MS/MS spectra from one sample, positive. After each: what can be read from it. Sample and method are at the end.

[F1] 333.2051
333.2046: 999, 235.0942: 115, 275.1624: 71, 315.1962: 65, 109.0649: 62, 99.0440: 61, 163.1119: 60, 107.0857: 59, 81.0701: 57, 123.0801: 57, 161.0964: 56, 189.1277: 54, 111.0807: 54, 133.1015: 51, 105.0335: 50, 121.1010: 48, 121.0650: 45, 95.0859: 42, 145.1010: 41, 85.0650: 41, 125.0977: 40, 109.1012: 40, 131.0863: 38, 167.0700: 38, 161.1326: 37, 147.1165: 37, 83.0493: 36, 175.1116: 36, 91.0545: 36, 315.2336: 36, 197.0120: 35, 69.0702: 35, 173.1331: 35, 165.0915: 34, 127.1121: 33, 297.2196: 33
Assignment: Tentative composition C20H29O4+. This scan alone may not settle the call. (p = 0.87). tR 226 s.
Peaks:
  m/z 333.2046 C20H29O4+ (precursor)
  m/z 315.1962 C20H27O3+ (loss of H2O)
  m/z 189.1277 C13H17O+
  m/z 175.1116 C12H15O+
  m/z 173.1331 C13H17+
  m/z 167.0700 C9H11O3+
  m/z 165.0915 C10H13O2+
  m/z 163.1119 C11H15O+
  m/z 161.1326 C12H17+
  m/z 161.0964 C11H13O+
  m/z 147.1165 C11H15+
  m/z 145.1010 C11H13+
  m/z 133.1015 C10H13+
  m/z 131.0863 C10H11+
  m/z 127.1121 C8H15O+
  m/z 123.0801 C8H11O+
  m/z 121.1010 C9H13+
  m/z 121.0650 C8H9O+
  m/z 111.0807 C7H11O+
  m/z 109.1012 C8H13+
  m/z 109.0649 C7H9O+
  m/z 107.0857 C8H11+
  m/z 105.0335 C7H5O+
  m/z 99.0440 C5H7O2+
  m/z 95.0859 C7H11+
  m/z 91.0545 C7H7+
  m/z 85.0650 C5H9O+
  m/z 83.0493 C5H7O+
  m/z 81.0701 C6H9+
  m/z 69.0702 C5H9+

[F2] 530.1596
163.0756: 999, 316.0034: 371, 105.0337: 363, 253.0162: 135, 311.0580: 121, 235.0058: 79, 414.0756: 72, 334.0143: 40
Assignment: Tentative formulas, best first: C25H28N3O8S+ (89% of fragment height). tR 227 s.

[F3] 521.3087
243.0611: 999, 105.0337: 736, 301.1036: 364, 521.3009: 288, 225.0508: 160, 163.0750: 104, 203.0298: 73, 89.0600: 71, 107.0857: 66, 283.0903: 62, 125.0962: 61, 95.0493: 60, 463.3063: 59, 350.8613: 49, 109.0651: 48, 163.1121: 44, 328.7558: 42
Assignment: Low-mass fragments fit 125.0962 C8H13O+, 107.0857 C8H11+, 95.0493 C6H7O+, 89.0600 C4H9O2+. tR 227 s.

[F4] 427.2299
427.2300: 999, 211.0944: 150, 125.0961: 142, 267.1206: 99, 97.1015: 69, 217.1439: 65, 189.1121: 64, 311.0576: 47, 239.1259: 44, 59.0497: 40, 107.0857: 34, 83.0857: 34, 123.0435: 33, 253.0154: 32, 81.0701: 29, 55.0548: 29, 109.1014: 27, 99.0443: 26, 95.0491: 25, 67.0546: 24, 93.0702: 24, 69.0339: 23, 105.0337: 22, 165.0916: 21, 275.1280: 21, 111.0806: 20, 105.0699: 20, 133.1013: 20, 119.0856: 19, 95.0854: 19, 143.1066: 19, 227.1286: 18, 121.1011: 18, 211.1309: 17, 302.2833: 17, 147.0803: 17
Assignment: Tentative composition C20H36NaO8+. tR 227 s.
Peaks:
  m/z 427.2300 C20H36NaO8+ (precursor)
  m/z 267.1206 C12H20NaO5+
  m/z 239.1259 C11H20NaO4+
  m/z 227.1286 C12H19O4+
  m/z 217.1439 C11H21O4+
  m/z 211.1309 C10H20NaO3+
  m/z 211.0944 C9H16NaO4+
  m/z 189.1121 C9H17O4+
  m/z 165.0916 C10H13O2+
  m/z 147.0803 C10H11O+
  m/z 143.1066 C8H15O2+
  m/z 133.1013 C10H13+
  m/z 125.0961 C8H13O+
  m/z 123.0435 C7H7O2+
  m/z 121.1011 C9H13+
  m/z 119.0856 C9H11+
  m/z 111.0806 C7H11O+
  m/z 109.1014 C8H13+
  m/z 107.0857 C8H11+
  m/z 105.0699 C8H9+
  m/z 105.0337 C7H5O+
  m/z 99.0443 C5H7O2+
  m/z 97.1015 C7H13+
  m/z 95.0854 C7H11+
  m/z 95.0491 C6H7O+
  m/z 93.0702 C7H9+
  m/z 83.0857 C6H11+
  m/z 81.0701 C6H9+
  m/z 69.0339 C4H5O+
  m/z 67.0546 C5H7+
  m/z 59.0497 C3H7O+
  m/z 55.0548 C4H7+

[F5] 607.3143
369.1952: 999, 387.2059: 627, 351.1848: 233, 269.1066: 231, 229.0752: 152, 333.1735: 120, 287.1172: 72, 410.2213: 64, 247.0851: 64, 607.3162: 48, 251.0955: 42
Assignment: Ion C33H43N4O7+, likely [M+H]+ of C33H42N4O7; structure open. This scan alone may not settle the call. (p = 0.79). tR 229 s.
Peaks:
  m/z 607.3162 C33H43N4O7+ (precursor)
  m/z 387.2059 C25H27N2O2+
  m/z 369.1952 C25H25N2O+
  m/z 351.1848 C25H23N2+
  m/z 333.1735 C22H23NO2+•
  m/z 287.1172 C19H15N2O+
  m/z 269.1066 C19H13N2+

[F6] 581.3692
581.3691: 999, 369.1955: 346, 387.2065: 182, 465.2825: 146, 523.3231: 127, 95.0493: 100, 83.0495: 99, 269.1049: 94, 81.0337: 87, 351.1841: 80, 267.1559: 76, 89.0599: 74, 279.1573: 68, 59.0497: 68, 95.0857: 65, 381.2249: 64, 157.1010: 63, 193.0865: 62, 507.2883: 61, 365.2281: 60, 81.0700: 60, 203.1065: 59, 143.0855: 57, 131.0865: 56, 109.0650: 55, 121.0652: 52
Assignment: Tentative composition C32H53O9+. This scan alone may not settle the call. tR 229 s.

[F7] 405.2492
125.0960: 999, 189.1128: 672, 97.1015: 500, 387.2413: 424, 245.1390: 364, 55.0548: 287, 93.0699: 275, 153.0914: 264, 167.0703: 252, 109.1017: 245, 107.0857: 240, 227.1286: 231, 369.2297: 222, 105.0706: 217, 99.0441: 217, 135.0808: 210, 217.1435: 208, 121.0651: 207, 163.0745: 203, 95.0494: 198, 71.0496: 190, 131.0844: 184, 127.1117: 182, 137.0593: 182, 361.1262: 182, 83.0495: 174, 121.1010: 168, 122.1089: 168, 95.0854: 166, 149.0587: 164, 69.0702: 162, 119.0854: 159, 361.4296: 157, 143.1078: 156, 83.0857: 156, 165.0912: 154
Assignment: Tentative composition C20H37O8+. tR 232 s.
Peaks:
  m/z 245.1390 C12H21O5+
  m/z 227.1286 C12H19O4+
  m/z 217.1435 C11H21O4+
  m/z 189.1128 C9H17O4+
  m/z 167.0703 C9H11O3+
  m/z 165.0912 C10H13O2+
  m/z 163.0745 C10H11O2+
  m/z 153.0914 C9H13O2+
  m/z 143.1078 C8H15O2+
  m/z 137.0593 C8H9O2+
  m/z 135.0808 C9H11O+
  m/z 127.1117 C8H15O+
  m/z 125.0960 C8H13O+
  m/z 121.1010 C9H13+
  m/z 121.0651 C8H9O+
  m/z 119.0854 C9H11+
  m/z 109.1017 C8H13+
  m/z 107.0857 C8H11+
  m/z 105.0706 C8H9+
  m/z 99.0441 C5H7O2+
  m/z 97.1015 C7H13+
  m/z 95.0854 C7H11+
  m/z 95.0494 C6H7O+
  m/z 93.0699 C7H9+
  m/z 83.0857 C6H11+
  m/z 83.0495 C5H7O+
  m/z 71.0496 C4H7O+
  m/z 69.0702 C5H9+
  m/z 55.0548 C4H7+

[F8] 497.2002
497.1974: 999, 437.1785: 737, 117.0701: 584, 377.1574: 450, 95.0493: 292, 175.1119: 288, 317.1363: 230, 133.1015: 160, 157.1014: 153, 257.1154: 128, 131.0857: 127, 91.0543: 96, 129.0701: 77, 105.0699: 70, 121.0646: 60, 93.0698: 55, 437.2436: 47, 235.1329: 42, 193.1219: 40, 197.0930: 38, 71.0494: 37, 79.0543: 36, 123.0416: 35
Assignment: Ion C22H34NaO11+, likely [M+Na]+ of C22H34O11; structure open. (p = 0.81). tR 232 s.
Peaks:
  m/z 497.1974 C22H34NaO11+ (precursor)
  m/z 437.1785 C20H30NaO9+ (loss of C2H4O2)
  m/z 377.1574 C18H26NaO7+
  m/z 317.1363 C16H22NaO5+
  m/z 257.1154 C14H18NaO3+
  m/z 235.1329 C14H19O3+
  m/z 197.0930 C12H14NaO+
  m/z 193.1219 C12H17O2+
  m/z 175.1119 C12H15O+
  m/z 157.1014 C12H13+
  m/z 133.1015 C10H13+
  m/z 131.0857 C10H11+
  m/z 129.0701 C10H9+
  m/z 123.0416 C5H8NaO2+
  m/z 121.0646 C8H9O+
  m/z 117.0701 C9H9+
  m/z 105.0699 C8H9+
  m/z 95.0493 C6H7O+
  m/z 93.0698 C7H9+
  m/z 91.0543 C7H7+
  m/z 79.0543 C6H7+
  m/z 71.0494 C4H7O+

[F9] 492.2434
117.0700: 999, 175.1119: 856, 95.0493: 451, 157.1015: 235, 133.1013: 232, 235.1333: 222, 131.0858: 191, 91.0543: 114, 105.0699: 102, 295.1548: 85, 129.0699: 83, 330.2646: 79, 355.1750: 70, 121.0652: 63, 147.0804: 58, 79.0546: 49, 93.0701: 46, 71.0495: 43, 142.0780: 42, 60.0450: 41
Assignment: Ion C22H38NO11+, likely [M+NH4]+ of C22H34O11; structure open. (p = 0.89). tR 232 s.
Peaks:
  m/z 355.1750 C18H27O7+
  m/z 330.2646 C18H36NO4+
  m/z 295.1548 C16H23O5+
  m/z 235.1333 C14H19O3+
  m/z 175.1119 C12H15O+
  m/z 157.1015 C12H13+
  m/z 147.0804 C10H11O+
  m/z 133.1013 C10H13+
  m/z 131.0858 C10H11+
  m/z 129.0699 C10H9+
  m/z 121.0652 C8H9O+
  m/z 117.0700 C9H9+
  m/z 105.0699 C8H9+
  m/z 95.0493 C6H7O+
  m/z 93.0701 C7H9+
  m/z 91.0543 C7H7+
  m/z 79.0546 C6H7+
  m/z 71.0495 C4H7O+

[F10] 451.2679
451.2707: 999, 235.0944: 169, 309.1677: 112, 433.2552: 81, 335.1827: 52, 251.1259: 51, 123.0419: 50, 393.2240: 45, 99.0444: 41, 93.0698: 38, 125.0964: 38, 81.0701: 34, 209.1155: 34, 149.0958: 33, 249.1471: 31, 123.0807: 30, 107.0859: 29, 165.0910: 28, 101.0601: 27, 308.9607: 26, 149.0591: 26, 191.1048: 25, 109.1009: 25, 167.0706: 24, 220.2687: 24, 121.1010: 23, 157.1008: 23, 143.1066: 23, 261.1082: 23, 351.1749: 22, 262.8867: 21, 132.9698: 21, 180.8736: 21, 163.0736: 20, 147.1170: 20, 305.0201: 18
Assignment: Tentative formulas, best first: C23H40NaO7+ (92% of fragment height). Low-mass fragments fit 167.0706 C9H11O3+, 157.1008 C12H13+, 147.1170 C11H15+, 143.1066 C8H15O2+, 125.0964 C8H13O+, 123.0807 C8H11O+, 121.1010 C9H13+, 109.1009 C8H13+, 107.0859 C8H11+, 101.0601 C5H9O2+, 99.0444 C5H7O2+, 93.0698 C7H9+, 81.0701 C6H9+. tR 232 s.

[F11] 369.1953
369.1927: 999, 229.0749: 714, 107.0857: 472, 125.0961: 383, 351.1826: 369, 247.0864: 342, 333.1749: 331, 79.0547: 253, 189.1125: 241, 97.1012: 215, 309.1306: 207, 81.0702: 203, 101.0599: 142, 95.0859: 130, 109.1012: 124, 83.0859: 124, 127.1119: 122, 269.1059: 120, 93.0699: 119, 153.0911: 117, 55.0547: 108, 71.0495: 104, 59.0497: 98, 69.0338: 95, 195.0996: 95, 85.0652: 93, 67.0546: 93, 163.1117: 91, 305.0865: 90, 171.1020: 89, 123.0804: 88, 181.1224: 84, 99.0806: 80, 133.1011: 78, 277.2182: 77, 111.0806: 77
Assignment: Tentative formulas, best first: C17H29N4O3S+ (84% of fragment height); C16H35O5P2+ (89% of fragment height). Mass differences fit 2 H2O to 333.1749. Low-mass fragments fit 171.1020 C9H15O3+, 163.1117 C11H15O+, 133.1011 C10H13+, 127.1119 C8H15O+, 125.0961 C8H13O+, 123.0804 C8H11O+, 111.0806 C7H11O+, 109.1012 C8H13+, 107.0857 C8H11+, 101.0599 C5H9O2+, 99.0806 C6H11O+, 97.1012 C7H13+, 95.0859 C7H11+, 93.0699 C7H9+, 85.0652 C5H9O+, 83.0859 C6H11+, 81.0702 C6H9+, 79.0547 C6H7+, 71.0495 C4H7O+, 69.0338 C4H5O+, 67.0546 C5H7+, 59.0497 C3H7O+, 55.0547 C4H7+. tR 233 s.

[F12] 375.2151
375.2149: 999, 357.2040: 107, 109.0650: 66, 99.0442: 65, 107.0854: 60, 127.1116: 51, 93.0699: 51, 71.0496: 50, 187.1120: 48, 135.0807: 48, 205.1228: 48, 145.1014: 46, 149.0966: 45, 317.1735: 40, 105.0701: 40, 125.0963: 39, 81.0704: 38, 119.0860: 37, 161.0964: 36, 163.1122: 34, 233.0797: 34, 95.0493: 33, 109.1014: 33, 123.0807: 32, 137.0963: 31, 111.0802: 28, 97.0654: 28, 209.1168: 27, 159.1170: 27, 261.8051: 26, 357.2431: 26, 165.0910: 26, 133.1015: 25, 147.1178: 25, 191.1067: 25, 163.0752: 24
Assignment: Ion C20H32NaO5+, likely [M+Na]+ of C20H32O5; structure open. This scan alone may not settle the call. (p = 0.78). tR 233 s.
Peaks:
  m/z 375.2149 C20H32NaO5+ (precursor)
  m/z 357.2040 C20H30NaO4+ (loss of H2O)
  m/z 317.1735 C17H26NaO4+ (loss of C3H6O)
  m/z 209.1168 C12H17O3+
  m/z 205.1228 C13H17O2+
  m/z 191.1067 C12H15O2+
  m/z 187.1120 C13H15O+
  m/z 165.0910 C10H13O2+
  m/z 163.1122 C11H15O+
  m/z 163.0752 C10H11O2+
  m/z 161.0964 C11H13O+
  m/z 159.1170 C12H15+
  m/z 149.0966 C10H13O+
  m/z 147.1178 C11H15+
  m/z 145.1014 C11H13+
  m/z 137.0963 C9H13O+
  m/z 135.0807 C9H11O+
  m/z 133.1015 C10H13+
  m/z 127.1116 C8H15O+
  m/z 125.0963 C8H13O+
  m/z 123.0807 C8H11O+
  m/z 119.0860 C9H11+
  m/z 111.0802 C7H11O+
  m/z 109.1014 C8H13+
  m/z 109.0650 C7H9O+
  m/z 107.0854 C8H11+
  m/z 105.0701 C8H9+
  m/z 99.0442 C5H7O2+
  m/z 97.0654 C6H9O+
  m/z 95.0493 C6H7O+
  m/z 93.0699 C7H9+
  m/z 81.0704 C6H9+
  m/z 71.0496 C4H7O+

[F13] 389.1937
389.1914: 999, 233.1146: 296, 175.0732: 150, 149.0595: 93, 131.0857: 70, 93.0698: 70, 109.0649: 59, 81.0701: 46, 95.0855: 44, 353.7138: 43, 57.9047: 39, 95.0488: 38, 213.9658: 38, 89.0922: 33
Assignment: Tentative formulas, best first: C20H30NaO6+ (77% of fragment height). Low-mass fragments fit 131.0857 C10H11+, 109.0649 C7H9O+, 95.0855 C7H11+, 93.0698 C7H9+, 81.0701 C6H9+. tR 234 s.

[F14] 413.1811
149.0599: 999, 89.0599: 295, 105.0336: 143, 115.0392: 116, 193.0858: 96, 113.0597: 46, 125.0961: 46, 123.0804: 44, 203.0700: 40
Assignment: Ion C20H29O9+, likely [M+H]+ of C20H28O9; structure open. Likely class: Benzene and substituted derivatives. (p = 0.82). tR 235 s.
Peaks:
  m/z 203.0700 C12H11O3+
  m/z 193.0858 C11H13O3+
  m/z 149.0599 C9H9O2+
  m/z 125.0961 C8H13O+
  m/z 123.0804 C8H11O+
  m/z 115.0392 C5H7O3+
  m/z 113.0597 C6H9O2+
  m/z 105.0336 C7H5O+
  m/z 89.0599 C4H9O2+

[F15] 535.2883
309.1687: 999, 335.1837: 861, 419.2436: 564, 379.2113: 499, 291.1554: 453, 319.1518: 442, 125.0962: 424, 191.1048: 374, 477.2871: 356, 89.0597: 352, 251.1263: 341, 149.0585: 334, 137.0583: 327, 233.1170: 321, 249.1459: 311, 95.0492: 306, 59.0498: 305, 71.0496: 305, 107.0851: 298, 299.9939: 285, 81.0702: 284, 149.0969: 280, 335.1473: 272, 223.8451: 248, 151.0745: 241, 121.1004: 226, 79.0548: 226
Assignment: Low-mass fragments fit 125.0962 C8H13O+, 107.0851 C8H11+, 95.0492 C6H7O+, 89.0597 C4H9O2+, 81.0702 C6H9+, 79.0548 C6H7+, 71.0496 C4H7O+, 59.0498 C3H7O+. tR 236 s.

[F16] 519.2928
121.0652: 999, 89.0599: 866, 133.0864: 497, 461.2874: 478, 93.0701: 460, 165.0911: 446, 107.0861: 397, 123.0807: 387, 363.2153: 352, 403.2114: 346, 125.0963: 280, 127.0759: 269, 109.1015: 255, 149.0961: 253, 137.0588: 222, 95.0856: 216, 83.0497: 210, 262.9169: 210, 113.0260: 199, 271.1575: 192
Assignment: Tentative composition C27H44NaO8+. This scan alone may not settle the call. (p = 0.77). tR 237 s.
Peaks:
  m/z 461.2874 C25H42NaO6+ (loss of C2H2O2)
  m/z 363.2153 C19H32NaO5+
  m/z 165.0911 C10H13O2+
  m/z 149.0961 C10H13O+
  m/z 127.0759 C7H11O2+
  m/z 125.0963 C8H13O+
  m/z 123.0807 C8H11O+
  m/z 121.0652 C8H9O+
  m/z 109.1015 C8H13+
  m/z 107.0861 C8H11+
  m/z 95.0856 C7H11+
  m/z 93.0701 C7H9+
  m/z 83.0497 C5H7O+

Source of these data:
Source: Homo sapiens
MS platform: Q Exactive
Preparation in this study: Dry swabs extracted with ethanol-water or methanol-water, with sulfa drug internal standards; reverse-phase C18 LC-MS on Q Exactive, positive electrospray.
Run details: extract: methanol-water (4:1); time: day 9; clinical group: Staphylococcus aureus device infection; material: saliva swab; treatment: bacteriophage therapy with antibiotics; method: C18 reverse phase, positive ESI, Q Exactive
Study: Bacteriophage
